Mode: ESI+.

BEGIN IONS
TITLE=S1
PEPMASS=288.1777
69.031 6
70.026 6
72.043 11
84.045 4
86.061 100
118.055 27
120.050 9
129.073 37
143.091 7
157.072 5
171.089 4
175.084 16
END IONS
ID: Likely magnesium adduct ion: MgC11H26N3O4+. (p = 0.55). It comes off at 2.3 min.

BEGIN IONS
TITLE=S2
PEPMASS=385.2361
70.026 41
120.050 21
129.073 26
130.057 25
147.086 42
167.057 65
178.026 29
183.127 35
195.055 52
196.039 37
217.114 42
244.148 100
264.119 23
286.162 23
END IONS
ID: Formula: undetermined. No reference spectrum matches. It comes off at 2.4 min.

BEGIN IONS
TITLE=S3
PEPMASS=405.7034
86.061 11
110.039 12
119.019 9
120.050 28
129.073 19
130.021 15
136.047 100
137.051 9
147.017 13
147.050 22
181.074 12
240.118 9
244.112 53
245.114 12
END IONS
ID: Formula: undetermined. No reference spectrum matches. It comes off at 2.4 min.

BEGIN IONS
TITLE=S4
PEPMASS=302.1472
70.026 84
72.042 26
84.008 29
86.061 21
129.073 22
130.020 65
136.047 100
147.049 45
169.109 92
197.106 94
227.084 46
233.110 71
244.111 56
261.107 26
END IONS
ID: By mass alone: 84.008 C3H2NO2+. Formula: undetermined. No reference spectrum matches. It comes off at 2.5 min.

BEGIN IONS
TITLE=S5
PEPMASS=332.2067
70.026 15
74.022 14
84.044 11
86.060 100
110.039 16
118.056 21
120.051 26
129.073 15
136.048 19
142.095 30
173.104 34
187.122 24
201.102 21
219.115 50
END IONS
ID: By mass alone: 86.060 C4H8NO+, 84.044 C4H6NO+. Formula: undetermined. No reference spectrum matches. It comes off at 2.5 min.

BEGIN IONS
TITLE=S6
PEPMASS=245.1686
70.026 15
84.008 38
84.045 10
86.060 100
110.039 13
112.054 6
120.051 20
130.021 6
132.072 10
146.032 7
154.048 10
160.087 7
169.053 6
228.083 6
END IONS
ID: By mass alone: 86.060 C4H8NO+, 84.045 C4H6NO+. Formula: undetermined. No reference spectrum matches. It comes off at 2.5 min.

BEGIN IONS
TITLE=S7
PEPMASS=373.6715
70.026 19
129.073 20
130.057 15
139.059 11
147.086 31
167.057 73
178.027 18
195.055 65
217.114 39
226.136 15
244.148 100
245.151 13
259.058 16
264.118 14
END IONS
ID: Formula: undetermined. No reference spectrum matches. It comes off at 2.7 min.

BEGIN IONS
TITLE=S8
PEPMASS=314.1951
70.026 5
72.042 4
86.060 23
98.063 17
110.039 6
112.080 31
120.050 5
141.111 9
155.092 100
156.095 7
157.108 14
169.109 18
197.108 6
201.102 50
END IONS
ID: By mass alone: 157.108 C6H13N4O+, 86.060 C4H8NO+. Formula: undetermined. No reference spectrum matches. It comes off at 2.7 min.

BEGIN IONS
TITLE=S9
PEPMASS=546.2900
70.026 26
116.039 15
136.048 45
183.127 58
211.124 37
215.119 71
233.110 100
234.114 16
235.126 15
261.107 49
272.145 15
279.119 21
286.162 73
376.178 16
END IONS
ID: Formula: undetermined. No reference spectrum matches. It comes off at 2.7 min.

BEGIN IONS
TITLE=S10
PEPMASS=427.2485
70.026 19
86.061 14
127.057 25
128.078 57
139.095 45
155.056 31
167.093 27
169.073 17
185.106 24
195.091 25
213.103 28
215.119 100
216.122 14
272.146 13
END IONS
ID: By mass alone: 86.061 C4H8NO+. Formula: undetermined. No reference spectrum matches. It comes off at 2.8 min.

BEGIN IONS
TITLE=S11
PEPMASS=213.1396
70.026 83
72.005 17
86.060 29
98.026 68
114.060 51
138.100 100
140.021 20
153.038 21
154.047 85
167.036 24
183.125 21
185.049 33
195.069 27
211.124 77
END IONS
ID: Formula: undetermined. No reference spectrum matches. It comes off at 2.8 min.

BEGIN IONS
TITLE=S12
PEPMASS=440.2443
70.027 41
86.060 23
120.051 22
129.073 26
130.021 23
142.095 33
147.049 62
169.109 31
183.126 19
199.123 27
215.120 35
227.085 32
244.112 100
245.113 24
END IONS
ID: By mass alone: 86.060 C4H8NO+. Formula: undetermined. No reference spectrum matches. It comes off at 2.8 min.

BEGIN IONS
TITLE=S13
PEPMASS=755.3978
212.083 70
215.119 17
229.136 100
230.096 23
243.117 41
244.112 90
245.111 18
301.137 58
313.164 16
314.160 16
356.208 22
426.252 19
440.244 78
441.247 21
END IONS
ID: Formula: undetermined. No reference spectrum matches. It comes off at 2.9 min.

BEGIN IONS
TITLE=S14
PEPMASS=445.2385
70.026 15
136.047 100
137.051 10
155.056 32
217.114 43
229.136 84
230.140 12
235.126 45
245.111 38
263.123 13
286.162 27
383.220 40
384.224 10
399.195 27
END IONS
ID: Likely magnesium adduct ion: MgC17H38N2O8Na+. (p = 0.53). It comes off at 3.4 min.

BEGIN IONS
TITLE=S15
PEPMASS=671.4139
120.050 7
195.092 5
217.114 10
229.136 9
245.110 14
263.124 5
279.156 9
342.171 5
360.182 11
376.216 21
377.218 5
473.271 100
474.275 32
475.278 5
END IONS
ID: Tentative composition C35H55N6O7+. The call may need more than this one scan. (p = 0.64). It comes off at 3.5 min.
Assigned peaks: 195.092 C13H11N2+; 263.124 C10H19N2O6+; 360.182 C21H22N5O+; 376.216 C24H28N2O2+•; 473.271 C20H37N6O7+

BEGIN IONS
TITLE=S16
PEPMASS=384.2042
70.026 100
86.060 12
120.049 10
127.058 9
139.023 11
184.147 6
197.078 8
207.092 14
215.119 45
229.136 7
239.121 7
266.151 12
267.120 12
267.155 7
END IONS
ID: By mass alone: 86.060 C4H8NO+. Formula: undetermined. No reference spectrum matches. It comes off at 3.5 min.

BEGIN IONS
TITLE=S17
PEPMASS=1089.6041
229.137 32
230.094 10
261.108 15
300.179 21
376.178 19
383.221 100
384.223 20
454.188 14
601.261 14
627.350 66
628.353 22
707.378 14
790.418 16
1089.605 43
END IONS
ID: Tentative composition C55H81N10O13+. The call may need more than this one scan. (p = 0.62). It comes off at 3.6 min.
Assigned peaks: 230.094 C14H14O3+•; 261.108 C10H17N2O6+; 300.179 C13H24N4O4+•; 383.221 C24H31O4+; 1089.605 C55H81N10O13+ precursor

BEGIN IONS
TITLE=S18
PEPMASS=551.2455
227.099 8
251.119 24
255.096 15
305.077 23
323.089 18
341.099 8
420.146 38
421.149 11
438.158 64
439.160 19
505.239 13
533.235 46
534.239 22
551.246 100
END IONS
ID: Mass differences fit H2O to 533.235, CH2O2 to 505.239. Formula: undetermined. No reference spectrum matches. It comes off at 3.6 min.

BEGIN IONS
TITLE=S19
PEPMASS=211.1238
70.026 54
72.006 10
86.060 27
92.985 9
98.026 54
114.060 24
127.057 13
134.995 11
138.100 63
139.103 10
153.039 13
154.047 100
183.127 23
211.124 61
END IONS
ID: Mass differences fit CO to 183.127. Formula: undetermined. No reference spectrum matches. It comes off at 3.9 min.

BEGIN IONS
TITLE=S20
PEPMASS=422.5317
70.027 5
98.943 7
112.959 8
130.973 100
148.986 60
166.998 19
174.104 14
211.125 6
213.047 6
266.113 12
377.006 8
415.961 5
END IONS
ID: Likely inorganic or metal-containing ion. (p = 0.80). It comes off at 4.1 min.

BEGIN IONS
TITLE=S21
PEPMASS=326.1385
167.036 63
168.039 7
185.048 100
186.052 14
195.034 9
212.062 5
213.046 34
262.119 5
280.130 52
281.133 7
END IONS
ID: Ion C19H20NO4+, likely [M+H]+ of C19H19NO4; structure open. It comes off at 4.6 min.

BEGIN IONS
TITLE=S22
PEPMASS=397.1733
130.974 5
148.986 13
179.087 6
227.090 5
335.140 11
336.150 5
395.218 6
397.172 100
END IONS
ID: Tentative composition C20H26N2NaO5+. A better scan would help confirm this. It comes off at 4.6 min.

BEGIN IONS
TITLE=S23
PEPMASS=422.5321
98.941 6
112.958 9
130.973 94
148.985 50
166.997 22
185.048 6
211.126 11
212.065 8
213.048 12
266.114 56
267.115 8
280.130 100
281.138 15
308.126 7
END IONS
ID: Likely inorganic or metal-containing ion. A better scan would help confirm this. (p = 0.78). It comes off at 4.6 min.

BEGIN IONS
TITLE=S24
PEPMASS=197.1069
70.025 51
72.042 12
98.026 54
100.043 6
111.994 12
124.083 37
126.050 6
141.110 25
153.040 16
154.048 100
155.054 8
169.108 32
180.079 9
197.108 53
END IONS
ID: Formula: undetermined. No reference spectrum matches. It comes off at 5.1 min.

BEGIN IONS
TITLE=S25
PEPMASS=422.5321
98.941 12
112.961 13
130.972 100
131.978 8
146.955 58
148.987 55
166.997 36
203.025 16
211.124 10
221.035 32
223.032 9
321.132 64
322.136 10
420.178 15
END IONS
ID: Likely inorganic or metal-containing ion. A better scan would help confirm this. (p = 0.78). It comes off at 5.2 min.

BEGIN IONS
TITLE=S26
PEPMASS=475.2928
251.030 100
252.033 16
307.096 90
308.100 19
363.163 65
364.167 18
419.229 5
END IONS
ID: Tentative composition C26H35N8O+. This ion alone may not settle the call. Much of the strong signal is not assigned to this ion. It comes off at 5.7 min.

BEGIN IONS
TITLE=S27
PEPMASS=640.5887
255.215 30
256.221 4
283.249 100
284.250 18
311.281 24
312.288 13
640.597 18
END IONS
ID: Tentative composition C39H78NO5+. It comes off at 6.1 min.

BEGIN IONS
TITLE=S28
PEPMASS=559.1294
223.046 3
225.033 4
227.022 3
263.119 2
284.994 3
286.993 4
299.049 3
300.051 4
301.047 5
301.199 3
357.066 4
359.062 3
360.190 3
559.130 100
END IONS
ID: Tentative composition C26H25ClN6NaO3S+. A better scan would help confirm this. (p = 0.69). It comes off at 6.2 min.
Chance of each structure for C26H25ClN6O3S [M+Na]+: N#CCCN(C1CCCC1)S(=O)(=O)c1ccc(Nc2ncc3c(n2)-c2ccc(Cl)cc2NC(=O)C3)cc1 8%; [C-]#[N+]CCN(C1CCCC1)S(=O)(=O)c1ccc(Nc2ncc3c(n2)-c2ccc(Cl)cc2NC(=O)C3)cc1 3%; none of these 89%
Assigned peaks: 223.046 C6H9ClN6Na+; 559.130 C26H25ClN6NaO3S+ precursor

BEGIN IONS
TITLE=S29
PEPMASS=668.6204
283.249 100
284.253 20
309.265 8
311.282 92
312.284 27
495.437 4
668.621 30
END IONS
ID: Tentative composition C41H82NO5+. A better scan would help confirm this. It comes off at 6.4 min.

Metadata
Organism listed for the study: Skin microbe isolates
Acquired on: impact HD
Extract: SPE HLB, 100% MeOH elution
Medium: TSB
Material: culture extract of skin isolate
Setting: human skin isolate
Dataset: Human Skin Microbiome Isolates
Keywords: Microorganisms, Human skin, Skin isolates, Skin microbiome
